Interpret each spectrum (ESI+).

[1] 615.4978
(615.496 100) "precursor"|(337.273 40)|(335.258 28) "C21H35O3+"|(261.223 24)|(597.488 19) "C39H65O4+ (H2O lost)"|
(541.462 17) "C36H61O3+ (C3H6O2 lost)"|(598.495 16) "C39H66O4+•"|(161.133 10) "C12H17+"|(339.285 10)|(149.132 9) "C11H17+"|
(263.234 9)|(109.104 8)|(133.101 8) "C10H13+"|(135.117 8) "C10H15+"|(121.102 8) "C9H13+"|
(95.087 8)|(243.214 8)|(159.117 7) "C12H15+"|(505.390 7) "C31H53O5+"|(523.449 7)|
(173.132 7) "C13H17+"|(177.163 7)|(163.148 7) "C12H19+"|(119.083 7)|(123.116 6) "C9H15+"|
(338.277 6)|(139.108 6)|(524.453 6)
Best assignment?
Ion formula C39H67O5+; adduct and structure open. Class: Glycerolipids. Estimated probability 1.00. Retention time: 9.9 min.

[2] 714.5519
(262.253 100) "C18H32N+"|(263.256 22)|(516.478 18) "C34H62NO2+"|(280.264 15) "C18H34NO+"|(534.488 12) "C34H64NO3+"|
(250.254 11) "C17H32N+"|(517.481 8)|(535.492 6)|(696.545 5)|(272.258 5) "C16H34NO2+"|
(518.490 5)|(504.478 5) "C33H62NO2+"|(233.227 4) "C17H29+"|(245.228 4)|(264.261 3)|
(281.268 3)|(505.481 2)|(251.256 2)
What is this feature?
Tentatively the lipid HexCer 34:2;O3 (C40H75NO9, [M+H]+). Estimated probability 0.53. Retention time: 9.9 min.

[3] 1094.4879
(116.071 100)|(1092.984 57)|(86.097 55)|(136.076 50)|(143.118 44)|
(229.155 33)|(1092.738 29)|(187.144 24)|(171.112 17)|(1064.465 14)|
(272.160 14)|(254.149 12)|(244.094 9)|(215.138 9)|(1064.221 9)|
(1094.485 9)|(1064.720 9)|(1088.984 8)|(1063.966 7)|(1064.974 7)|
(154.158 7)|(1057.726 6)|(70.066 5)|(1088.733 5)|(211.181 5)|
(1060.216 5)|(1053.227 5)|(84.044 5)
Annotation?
By mass alone: 143.118 C7H15N2O+, 136.076 C8H10NO+, 116.071 C5H10NO2+. Retention time: 5.4 min.

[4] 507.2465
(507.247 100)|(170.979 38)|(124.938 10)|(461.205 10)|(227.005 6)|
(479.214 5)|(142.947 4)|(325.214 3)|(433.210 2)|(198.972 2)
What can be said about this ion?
Neutral losses: C2H4 to 479.214, C2H6O to 461.205. Retention time: 7.4 min.

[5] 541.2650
(275.201 100) "C18H27O2+"|(293.210 74)|(153.090 24)|(173.132 23) "C13H17+"|(276.204 22)|
(137.096 21) "C9H13O+"|(121.102 19) "C9H13+"|(191.141 17)|(294.214 17)|(257.189 17)|
(149.095 13) "C10H13O+"|(107.086 12) "C8H11+"|(219.138 10) "C14H19O2+"|(217.158 10)|(187.149 10) "C14H19+"|
(119.084 9)|(201.127 9) "C14H17O+"|(167.108 8) "C10H15O2+"|(135.081 8) "C9H11O+"|(526.753 8)|
(199.149 7) "C15H19+"|(149.130 7)|(127.040 7)|(140.110 6)|(145.102 6) "C11H13+"|
(179.107 6) "C11H15O2+"|(133.099 6)|(154.094 6)
Best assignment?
Ion C27H41O11+, likely [M+H]+ of C27H40O11; structure open. This ion alone may not settle the call. Estimated probability 0.78. Retention time: 4.8 min.

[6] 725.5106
(599.504 100) "C39H67O4+"|(600.508 47)|(337.274 17) "C21H37O3+"|(263.240 15)|(95.084 10)|
(183.043 7) "C5H12O5P+"|(601.505 6)|(81.070 6) "C6H9+"|(137.135 6)|(109.106 5)|
(338.274 5)|(148.995 5)|(133.100 5)|(161.134 5)|(123.117 4) "C9H15+"|
(597.492 4)|(97.102 4)|(79.054 4)|(83.086 4)
What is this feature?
Ion C41H74O8P+, likely [M+H]+ of C41H73O8P; structure open. Estimated probability 0.97. Retention time: 9.4 min.
Structure candidates for C41H73O8P [M+H]+, most likely first: CCCCCC=CCC=CCCCCCCCC(=O)OCC(COP(=O)(O)OCC)OC(=O)CCCCCCCC=CCC=CCCCCC (0.30); CCC=CCC=CCC=CCCCCCCCCCC(=O)OC(COC(=O)CCCCCCCC=CCCCCCC)COP(=O)(O)OCC (0.09); none of these (0.61)

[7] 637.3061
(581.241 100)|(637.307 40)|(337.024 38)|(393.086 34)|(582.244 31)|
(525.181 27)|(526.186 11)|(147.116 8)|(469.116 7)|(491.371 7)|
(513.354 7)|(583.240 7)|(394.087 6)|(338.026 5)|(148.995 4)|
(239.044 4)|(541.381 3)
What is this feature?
Ion formula probably C33H51O8P2+. Retention time: 8.7 min.

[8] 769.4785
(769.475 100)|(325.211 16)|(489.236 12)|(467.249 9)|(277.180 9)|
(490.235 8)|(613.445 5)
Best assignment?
Ion formula probably C43H71NaO8P+. This ion alone may not settle the call. Retention time: 10.3 min.

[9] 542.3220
(483.248 100) "C23H41NaO7P+ (C3H9N lost)"|(104.108 31)|(484.253 28)|(146.983 25) "C2H5NaO4P+"|(542.323 20) "precursor"|
(337.275 14)|(86.100 6)|(338.283 5) "C17H41NO3P+"|(485.251 4)
Identity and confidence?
Probably LPC 18:2, C26H50NO7P, as [M+Na]+. This scan alone may not settle the call. Estimated probability 0.76. Retention time: 6.8 min.

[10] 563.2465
(563.247 100) "precursor"|(519.257 78) "C26H40NaO9+ (CO2 lost)"|(273.075 75) "C15H13O5+"|(477.248 22) "C26H37O8+ (CH3NaO3 lost)"|(520.261 21)|
(347.044 20)|(365.052 19)|(315.194 15) "C18H28NaO3+"|(274.082 15)|(521.270 13)|
(153.019 11) "C7H5O4+"|(289.053 10) "C9H14NaO9+"|(547.253 9)|(478.252 8)|(329.034 8)|
(501.246 8) "C26H38NaO8+ (CH2O3 lost)"|(545.242 6)|(147.046 6)|(479.262 5) "C24H40NaO8+ (C3O3 lost)"|(459.232 5)|
(410.160 5)|(561.298 5)|(295.058 5)|(259.208 4)|(502.253 4)|
(287.032 4)|(311.020 4)|(366.062 4)
What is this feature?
Ion C27H40NaO11+, likely [M+Na]+ of C27H40O11; structure open. Estimated probability 0.83. Retention time: 4.8 min.

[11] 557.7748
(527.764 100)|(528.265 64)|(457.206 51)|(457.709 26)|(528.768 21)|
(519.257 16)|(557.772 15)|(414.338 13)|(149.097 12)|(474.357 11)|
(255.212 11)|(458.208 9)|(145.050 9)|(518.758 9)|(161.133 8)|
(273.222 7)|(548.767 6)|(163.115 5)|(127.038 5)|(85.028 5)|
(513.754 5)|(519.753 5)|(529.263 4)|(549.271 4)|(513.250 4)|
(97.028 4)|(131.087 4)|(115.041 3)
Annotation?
Neutral losses: CH2O to 527.764. By mass alone: 161.133 C12H17+, 145.050 C6H9O4+. Retention time: 4.6 min.

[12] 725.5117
(599.504 100) "C39H67O4+"|(600.506 56)|(601.510 16)|(337.275 15) "C21H37O3+"|(263.232 12)|
(183.042 9) "C5H12O5P+"|(109.103 9)|(137.131 7)|(149.142 6)|(123.117 5) "C9H15+"|
(121.100 5)|(135.118 5)|(155.008 5)|(98.984 5) "H4O4P+"|(163.147 4) "C12H19+"|
(597.492 4)
What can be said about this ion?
Ion C41H74O8P+, likely [M+H]+ of C41H73O8P; structure open. This scan alone may not settle the call. Estimated probability 0.80. Retention time: 8.9 min.
Structure candidates for C41H73O8P [M+H]+, most likely first: CCCCCC=CCC=CCCCCCCCC(=O)OCC(COP(=O)(O)OCC)OC(=O)CCCCCCCC=CCC=CCCCCC (0.30); CCC=CCC=CCC=CCCCCCCCCCC(=O)OC(COC(=O)CCCCCCCC=CCCCCCC)COP(=O)(O)OCC (0.05); none of these (0.65)

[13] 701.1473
(163.039 100) "C9H7O3+"|(701.148 89) "precursor"|(539.115 70)|(521.106 38) "C25H22NaO11+"|(377.084 33) "C16H18NaO9+"|
(540.123 30) "C25H25NaO12+•"|(164.043 22)|(185.020 20)|(522.110 13)|(145.028 12) "C9H5O2+"|
(359.074 11) "C16H16NaO8+"|(378.090 10)|(135.043 9) "C6H8NaO2+"|(341.060 8)|(499.116 7) "C30H20NaO6+"|
(273.030 7)|(555.127 6) "C29H24NaO10+"|(117.032 6)|(165.044 6)|(541.125 6)|
(237.006 6)|(218.994 5)|(493.106 5)
What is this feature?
[M+Na]+ of C34H30O15; best candidate, uncertain: 3,4,5-tricaffeoylquinic acid, O=C(C=Cc1ccc(O)c(O)c1)OC1CC(O)(C(=O)O)CC(OC(=O)C=Cc2ccc(O)c(O)c2)C1OC(=O)C=Cc1ccc(O)c(O)c1. Class: Organooxygen compounds. Estimated probability 0.52. Retention time: 4.6 min.
Structure candidates for C34H30O15 [M+Na]+, most likely first: 3,4,5-tricaffeoylquinic acid, O=C(C=Cc1ccc(O)c(O)c1)OC1CC(O)(C(=O)O)CC(OC(=O)C=Cc2ccc(O)c(O)c2)C1OC(=O)C=Cc1ccc(O)c(O)c1 (0.52); 1,3,5-Tricaffeoylquinic acid, O=C(C=Cc1ccc(O)c(O)c1)OC1CC(OC(=O)C=Cc2ccc(O)c(O)c2)(C(=O)O)CC(OC(=O)C=Cc2ccc(O)c(O)c2)C1O (0.11); O=C(C=Cc1ccc(O)c(O)c1)OC1CC(OC(=O)C=Cc2ccc(O)c(O)c2)(C(=O)O)CC(O)C1OC(=O)C=Cc1ccc(O)c(O)c1 (0.05); O=C(C=Cc1ccc(O)c(O)c1)OC1CCC(O)(C(=O)O)C(OC(=O)C=Cc2ccc(O)c(O)c2)C1OC(=O)C=Cc1ccc(O)c(O)c1 (0.05); none of these (0.27)

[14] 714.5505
(262.253 100) "C18H32N+"|(263.256 18)|(534.487 17) "C34H64NO3+"|(516.475 17)|(280.265 12)|
(250.253 11) "C17H32N+"|(517.481 9)|(696.541 7) "C40H74NO8+ (H2O lost)"|(535.489 7)|(518.487 6)|
(272.261 6)|(712.464 5)|(281.267 5)|(245.225 4)|(697.544 4)|
(504.479 3)|(712.961 3)|(575.503 3)|(233.227 3)|(505.481 2)
What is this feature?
Tentatively the lipid HexCer 34:2;O3 (C40H75NO9, [M+H]+). Estimated probability 0.53. Retention time: 9.9 min.

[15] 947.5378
(485.264 100) "C23H43NaO7P+"|(148.998 28) "C2H7NaO4P+"|(486.268 27)|(337.275 14)|(338.278 5)|
(487.268 4)|(359.258 4)|(167.008 2)|(483.381 2)
Identity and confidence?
Ion formula probably C46H86NaO14P2+. Estimated probability 0.85. Retention time: 7.4 min.

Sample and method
Source given for the study: food metagenome
MS platform: maXis
Preparation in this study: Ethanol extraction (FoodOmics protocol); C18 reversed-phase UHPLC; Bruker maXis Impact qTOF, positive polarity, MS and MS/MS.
Extract: ethanol
Method: C18 reversed-phase UHPLC, maXis Impact, positive mode
Material: tomato
Title: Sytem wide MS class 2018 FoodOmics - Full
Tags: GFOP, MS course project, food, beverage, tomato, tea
